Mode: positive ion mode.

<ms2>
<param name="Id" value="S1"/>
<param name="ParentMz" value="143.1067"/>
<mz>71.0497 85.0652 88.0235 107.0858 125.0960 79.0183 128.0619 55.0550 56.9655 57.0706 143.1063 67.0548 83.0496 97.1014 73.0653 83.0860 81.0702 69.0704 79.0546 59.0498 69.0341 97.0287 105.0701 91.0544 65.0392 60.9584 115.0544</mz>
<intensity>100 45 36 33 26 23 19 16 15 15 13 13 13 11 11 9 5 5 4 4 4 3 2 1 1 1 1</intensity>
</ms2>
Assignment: Ion C8H15O2+, likely [M+H]+ of C8H14O2; structure open. Estimated probability 0.86. CE 27.5.
Peak formulas, by exact mass: 55.0550 = C4H7+ (C4H8O2 lost) | 57.0706 = C4H9+ (C4H6O2 lost) | 59.0498 = C3H7O+ (C5H8O lost) | 67.0548 = C5H7+ (C3H8O2 lost) | 69.0341 = C4H5O+ (C4H10O lost) | 69.0704 = C5H9+ (C3H6O2 lost) | 71.0497 = C4H7O+ (C4H8O lost) | 73.0653 = C4H9O+ (C4H6O lost) | 79.0546 = C6H7+ (C2H8O2 lost) | 81.0702 = C6H9+ (C2H6O2 lost) | 83.0496 = C5H7O+ (C3H8O lost) | 83.0860 = C6H11+ (C2H4O2 lost) | 85.0652 = C5H9O+ (C3H6O lost) | 97.1014 = C7H13+ (CH2O2 lost) | 107.0858 = C8H11+ (2 H2O lost) | 125.0960 = C8H13O+ (H2O lost) | 143.1063 = precursor

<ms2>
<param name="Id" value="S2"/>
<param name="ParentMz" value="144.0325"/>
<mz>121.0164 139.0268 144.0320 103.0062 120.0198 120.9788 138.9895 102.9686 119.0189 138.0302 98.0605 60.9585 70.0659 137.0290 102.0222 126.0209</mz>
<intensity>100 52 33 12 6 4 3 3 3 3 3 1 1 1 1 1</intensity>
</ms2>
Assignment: Likely calcium adduct ion: CaC4H10NO2+. Estimated probability 0.57. CE 27.5.

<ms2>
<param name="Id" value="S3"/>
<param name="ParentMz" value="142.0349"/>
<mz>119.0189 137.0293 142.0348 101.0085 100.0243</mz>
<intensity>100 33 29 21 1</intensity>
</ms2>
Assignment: Likely magnesium adduct ion: MgC4H8NO3+. Estimated probability 0.95. CE 27.5.

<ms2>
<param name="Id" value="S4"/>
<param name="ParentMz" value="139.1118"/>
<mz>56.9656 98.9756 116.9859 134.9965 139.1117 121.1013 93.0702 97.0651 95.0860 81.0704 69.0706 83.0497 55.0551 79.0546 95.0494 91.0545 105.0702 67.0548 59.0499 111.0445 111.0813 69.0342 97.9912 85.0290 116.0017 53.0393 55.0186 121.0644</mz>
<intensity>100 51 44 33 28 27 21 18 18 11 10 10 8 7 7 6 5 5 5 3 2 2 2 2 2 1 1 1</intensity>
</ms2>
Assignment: Ion C9H15O+, likely [M+H]+ of C9H14O; structure open. Much of the strong signal is not assigned to this ion. CE 27.5.

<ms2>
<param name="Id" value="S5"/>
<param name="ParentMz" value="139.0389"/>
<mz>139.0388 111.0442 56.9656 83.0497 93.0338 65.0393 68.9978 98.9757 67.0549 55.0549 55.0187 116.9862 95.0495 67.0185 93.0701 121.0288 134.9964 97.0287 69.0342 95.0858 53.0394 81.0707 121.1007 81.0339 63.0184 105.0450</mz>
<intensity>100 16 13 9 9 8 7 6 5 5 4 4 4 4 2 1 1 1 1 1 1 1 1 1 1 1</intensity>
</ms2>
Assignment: Ion C7H7O3+, likely [M+H]+ of C7H6O3; structure open. Estimated probability 0.84. CE 27.5.
Peak formulas, by exact mass: 53.0394 = C4H5+ (C3H2O3 lost) | 55.0187 = C3H3O+ (C4H4O2 lost) | 55.0549 = C4H7+ (C3O3 lost) | 65.0393 = C5H5+ (C2H2O3 lost) | 67.0185 = C4H3O+ (C3H4O2 lost) | 67.0549 = C5H7+ (C2O3 lost) | 68.9978 = C3HO2+ (C4H6O lost) | 69.0342 = C4H5O+ (C3H2O2 lost) | 83.0497 = C5H7O+ (C2O2 lost) | 93.0338 = C6H5O+ (CH2O2 lost) | 95.0495 = C6H7O+ (CO2 lost) | 97.0287 = C5H5O2+ (C2H2O lost) | 111.0442 = C6H7O2+ (CO lost) | 121.0288 = C7H5O2+ (H2O lost) | 139.0388 = precursor
Ranked candidates for C7H6O3 [M+H]+: 3,6-dihydroxycyclohepta-2,4,6-trien-1-one, O=c1cc(O)ccc(O)c1 13% | 6-methyl-4-oxopyran-2-carbaldehyde, Cc1cc(=O)cc(C=O)o1 10% | 2-ethenyl-3-hydroxypyran-4-one, C=Cc1occc(=O)c1O 6% | 3-ethenyl-4-hydroxypyran-2-one, C=Cc1c(O)ccoc1=O 4% | none of these 67%

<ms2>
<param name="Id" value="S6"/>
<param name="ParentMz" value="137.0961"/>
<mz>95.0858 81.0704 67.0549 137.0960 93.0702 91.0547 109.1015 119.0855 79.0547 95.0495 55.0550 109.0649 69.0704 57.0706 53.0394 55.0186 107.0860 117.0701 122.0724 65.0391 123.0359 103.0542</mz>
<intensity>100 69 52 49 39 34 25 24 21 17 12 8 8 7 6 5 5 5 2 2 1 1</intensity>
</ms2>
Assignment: Ion C9H13O+, likely [M+H]+ of C9H12O; structure open. Estimated probability 0.83. CE 27.5.
Peak formulas, by exact mass: 53.0394 = C4H5+ (C5H8O lost) | 55.0186 = C3H3O+ (C6H10 lost) | 55.0550 = C4H7+ (C5H6O lost) | 57.0706 = C4H9+ (C5H4O lost) | 67.0549 = C5H7+ (C4H6O lost) | 69.0704 = C5H9+ (C4H4O lost) | 79.0547 = C6H7+ (C3H6O lost) | 81.0704 = C6H9+ (C3H4O lost) | 91.0547 = C7H7+ (C2H6O lost) | 93.0702 = C7H9+ (C2H4O lost) | 95.0495 = C6H7O+ (C3H6 lost) | 95.0858 = C7H11+ (C2H2O lost) | 107.0860 = C8H11+ (CH2O lost) | 109.0649 = C7H9O+ (C2H4 lost) | 109.1015 = C8H13+ (CO lost) | 119.0855 = C9H11+ (H2O lost) | 137.0960 = precursor

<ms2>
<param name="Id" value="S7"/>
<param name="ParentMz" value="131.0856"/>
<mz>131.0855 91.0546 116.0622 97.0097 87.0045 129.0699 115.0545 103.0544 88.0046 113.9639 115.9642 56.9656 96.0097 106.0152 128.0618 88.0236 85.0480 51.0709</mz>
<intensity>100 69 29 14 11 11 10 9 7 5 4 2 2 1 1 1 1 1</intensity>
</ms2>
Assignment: Tentative composition C10H11+. Estimated probability 0.70. CE 27.5.
Peak formulas, by exact mass: 91.0546 = C7H7+ (C3H4 lost) | 103.0544 = C8H7+ (C2H4 lost) | 115.0545 = C9H7+ (CH4 lost) | 116.0622 = C9H8+• | 131.0855 = precursor

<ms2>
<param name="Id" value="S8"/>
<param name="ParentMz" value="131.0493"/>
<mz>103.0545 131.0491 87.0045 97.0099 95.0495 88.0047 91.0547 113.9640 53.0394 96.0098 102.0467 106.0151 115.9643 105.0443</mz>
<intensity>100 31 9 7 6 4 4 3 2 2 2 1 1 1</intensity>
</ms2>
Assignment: Likely Cinnamic acid, O=C(O)C=Cc1ccccc1 (C9H8O2, [M+H-H2O]+). Estimated probability 0.75. CE 27.5.
Peak formulas, by exact mass: 103.0545 = C8H7+ (CO lost) | 131.0491 = precursor
Ranked candidates for C9H8O2 [M+H-H2O]+: Cinnamic acid, O=C(O)C=Cc1ccccc1 75% | none of these 25%

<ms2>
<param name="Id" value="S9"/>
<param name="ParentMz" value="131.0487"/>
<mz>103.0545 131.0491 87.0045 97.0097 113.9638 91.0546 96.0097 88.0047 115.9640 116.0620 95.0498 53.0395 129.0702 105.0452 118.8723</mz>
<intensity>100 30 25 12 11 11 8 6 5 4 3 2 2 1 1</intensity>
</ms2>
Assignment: Likely Cinnamic acid, O=C(O)C=Cc1ccccc1 (C9H8O2, [M+H-H2O]+). Estimated probability 0.73. CE 27.5.
Peak formulas, by exact mass: 103.0545 = C8H7+ (CO lost) | 131.0491 = precursor
Ranked candidates for C9H8O2 [M+H-H2O]+: Cinnamic acid, O=C(O)C=Cc1ccccc1 73% | none of these 27%

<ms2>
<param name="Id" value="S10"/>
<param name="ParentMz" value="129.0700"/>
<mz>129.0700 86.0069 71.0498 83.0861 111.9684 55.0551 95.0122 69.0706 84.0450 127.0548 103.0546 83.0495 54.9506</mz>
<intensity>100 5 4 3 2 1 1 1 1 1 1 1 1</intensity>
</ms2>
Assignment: Fragments with one fitting formula: 127.0548 C10H7+, 103.0546 C8H7+. CE 27.5.

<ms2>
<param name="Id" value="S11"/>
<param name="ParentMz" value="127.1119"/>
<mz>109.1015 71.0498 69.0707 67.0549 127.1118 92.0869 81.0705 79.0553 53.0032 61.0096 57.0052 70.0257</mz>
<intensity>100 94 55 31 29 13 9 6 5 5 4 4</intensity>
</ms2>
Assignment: Ion C8H15O+, likely [M+H]+ of C8H14O; structure open. Estimated probability 0.89. CE 27.5.
Peak formulas, by exact mass: 67.0549 = C5H7+ (C3H8O lost) | 69.0707 = C5H9+ (C3H6O lost) | 71.0498 = C4H7O+ (C4H8 lost) | 79.0553 = C6H7+ (C2H8O lost) | 81.0705 = C6H9+ (C2H6O lost) | 109.1015 = C8H13+ (H2O lost) | 127.1118 = precursor

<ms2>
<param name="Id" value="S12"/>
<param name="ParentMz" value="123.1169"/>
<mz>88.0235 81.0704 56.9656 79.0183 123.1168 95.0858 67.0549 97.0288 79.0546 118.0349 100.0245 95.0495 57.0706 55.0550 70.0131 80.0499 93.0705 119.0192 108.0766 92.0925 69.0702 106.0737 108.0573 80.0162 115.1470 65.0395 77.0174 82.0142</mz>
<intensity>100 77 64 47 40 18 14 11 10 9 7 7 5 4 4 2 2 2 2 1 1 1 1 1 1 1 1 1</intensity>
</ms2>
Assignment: Ion formula C9H15+; adduct and structure open. Much of the strong signal is not assigned to this ion. CE 27.5.

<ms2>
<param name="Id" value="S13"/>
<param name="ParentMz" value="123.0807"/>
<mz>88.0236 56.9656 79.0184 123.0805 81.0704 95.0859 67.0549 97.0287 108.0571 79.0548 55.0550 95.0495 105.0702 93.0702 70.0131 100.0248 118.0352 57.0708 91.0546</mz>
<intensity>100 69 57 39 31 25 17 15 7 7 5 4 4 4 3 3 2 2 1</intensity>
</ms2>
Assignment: Ion C8H11O+, likely [M+H]+ of C8H10O; structure open. Much of the strong signal is not assigned to this ion. CE 27.5.

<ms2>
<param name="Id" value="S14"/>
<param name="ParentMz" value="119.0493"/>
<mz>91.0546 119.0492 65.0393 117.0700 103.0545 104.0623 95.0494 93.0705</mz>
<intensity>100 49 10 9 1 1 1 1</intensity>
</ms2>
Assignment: Ion formula C8H7O+; adduct and structure open. Estimated probability 1.00. CE 27.5.
Peak formulas, by exact mass: 65.0393 = C5H5+ (C3H2O lost) | 91.0546 = C7H7+ (CO lost) | 119.0492 = precursor
Ranked candidates: Phenylacetic acid, O=C(O)Cc1ccccc1 as [M+H-H2O]+ 30% | 4-ethenylidenecyclohexa-2,5-dien-1-one, C=C=C1C=CC(=O)C=C1 as [M+H]+ 4% | none of these 66%

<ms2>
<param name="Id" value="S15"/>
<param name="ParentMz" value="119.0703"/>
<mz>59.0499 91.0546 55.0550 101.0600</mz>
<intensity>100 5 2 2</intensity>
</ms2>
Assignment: Ion C5H11O3+, likely [M+H]+ of C5H10O3; structure open. Estimated probability 0.90. CE 27.5.
Peak formulas, by exact mass: 59.0499 = C3H7O+ (C2H4O2 lost)
Ranked candidates for C5H10O3 [M+H]+: 2-Methoxyethyl acetate, COCCOC(C)=O 28% | 3-hydroxypentanoic acid, CCC(O)CC(=O)O 13% | COC(C)C(O)C=O (in silico) 5% | none of these 54%

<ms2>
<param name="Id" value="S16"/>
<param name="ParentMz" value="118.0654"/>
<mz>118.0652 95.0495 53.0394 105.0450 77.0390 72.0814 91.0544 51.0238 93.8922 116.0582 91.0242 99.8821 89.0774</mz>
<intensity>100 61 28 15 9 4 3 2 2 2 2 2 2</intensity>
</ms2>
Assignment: Tentative composition C8H8N+. CE 27.5.

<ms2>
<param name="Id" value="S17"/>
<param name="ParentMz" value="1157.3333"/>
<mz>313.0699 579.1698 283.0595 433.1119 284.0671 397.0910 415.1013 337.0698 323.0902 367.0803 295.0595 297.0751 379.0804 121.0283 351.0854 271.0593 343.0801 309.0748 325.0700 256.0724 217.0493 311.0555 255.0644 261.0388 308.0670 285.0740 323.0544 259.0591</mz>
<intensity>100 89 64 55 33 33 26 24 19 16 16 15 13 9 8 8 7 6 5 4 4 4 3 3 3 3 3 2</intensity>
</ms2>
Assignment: Ion formula C54H61O28+; adduct and structure open. CE 27.5.

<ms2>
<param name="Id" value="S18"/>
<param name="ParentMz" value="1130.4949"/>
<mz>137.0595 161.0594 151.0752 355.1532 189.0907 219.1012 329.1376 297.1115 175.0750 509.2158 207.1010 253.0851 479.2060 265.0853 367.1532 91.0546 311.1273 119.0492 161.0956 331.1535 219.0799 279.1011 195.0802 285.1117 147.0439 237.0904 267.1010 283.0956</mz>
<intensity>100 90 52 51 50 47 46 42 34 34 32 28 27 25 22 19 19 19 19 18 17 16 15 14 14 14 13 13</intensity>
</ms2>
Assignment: Fragments with one fitting formula: 91.0546 C7H7+. Possible markers: 91.0546 (benzyl or tropylium). CE 27.5.

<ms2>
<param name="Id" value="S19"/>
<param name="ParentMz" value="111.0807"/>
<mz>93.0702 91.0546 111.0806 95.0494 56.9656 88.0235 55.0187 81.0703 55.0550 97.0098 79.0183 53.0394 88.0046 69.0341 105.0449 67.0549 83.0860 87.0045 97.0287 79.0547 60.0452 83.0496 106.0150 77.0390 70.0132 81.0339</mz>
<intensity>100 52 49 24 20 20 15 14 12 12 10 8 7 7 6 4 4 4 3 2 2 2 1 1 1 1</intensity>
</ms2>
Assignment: Ion C7H11O+, likely [M+H]+ of C7H10O; structure open. Estimated probability 0.88. CE 27.5.
Peak formulas, by exact mass: 53.0394 = C4H5+ (C3H6O lost) | 55.0187 = C3H3O+ (C4H8 lost) | 55.0550 = C4H7+ (C3H4O lost) | 67.0549 = C5H7+ (C2H4O lost) | 69.0341 = C4H5O+ (C3H6 lost) | 81.0703 = C6H9+ (CH2O lost) | 93.0702 = C7H9+ (H2O lost) | 95.0494 = C6H7O+ (CH4 lost) | 111.0806 = precursor
Ranked candidates for C7H10O [M+H]+: 3-methyl-2-cyclohexen-1-one, CC1=CC(=O)CCC1 28% | Norcamphor, O=C1CC2CCC1C2 7% | 1-(cyclopenten-1-yl)ethanone, CC(=O)C1=CCCC1 3% | none of these 62%

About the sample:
Organism listed for the study: Illicium henryi
Mass spectrometer: Q Exactive
Title: Reference metabolome of Illicium henryi, several tissues, redundant spectra removed
